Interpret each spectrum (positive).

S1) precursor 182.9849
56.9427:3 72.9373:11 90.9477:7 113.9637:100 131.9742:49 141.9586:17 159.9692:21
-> Reads as inorganic or metal-containing ion. RT = 312 s

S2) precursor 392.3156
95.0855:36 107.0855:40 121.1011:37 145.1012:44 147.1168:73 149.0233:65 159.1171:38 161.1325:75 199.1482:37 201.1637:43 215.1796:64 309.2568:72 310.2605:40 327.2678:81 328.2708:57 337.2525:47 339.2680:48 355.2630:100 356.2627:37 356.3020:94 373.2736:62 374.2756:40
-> The ion is C24H42NO3+. RT = 313 s.
Annotated peaks: 339.2680: C24H35O+ loss of 2 H2O + NH3 | 327.2678: C23H35O+ loss of CH7NO2 | 309.2568: C23H33+ loss of CH9NO3 | 215.1796: C16H23+ | 201.1637: C15H21+ | 199.1482: C15H19+ | 161.1325: C12H17+ | 159.1171: C12H15+ | 149.0233: C8H5O3+ | 147.1168: C11H15+ | 145.1012: C11H13+ | 121.1011: C9H13+ | 107.0855: C8H11+ | 95.0855: C7H11+

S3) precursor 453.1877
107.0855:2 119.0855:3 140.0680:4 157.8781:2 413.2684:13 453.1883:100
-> Small ions: 119.0855 C9H11+, 107.0855 C8H11+. No formula scored well. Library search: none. RT = 313 s

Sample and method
Sample origin: Homo sapiens
Acquired on: Q Exactive
Study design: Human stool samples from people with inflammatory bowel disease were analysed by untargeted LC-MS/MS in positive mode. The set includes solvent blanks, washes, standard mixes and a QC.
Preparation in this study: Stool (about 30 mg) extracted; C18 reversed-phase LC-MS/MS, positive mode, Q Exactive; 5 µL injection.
This injection: material: feces; method: C18 reversed-phase, positive mode, Q Exactive; clinical group: inflammatory bowel disease
Dataset: SEED - Hyperbaric
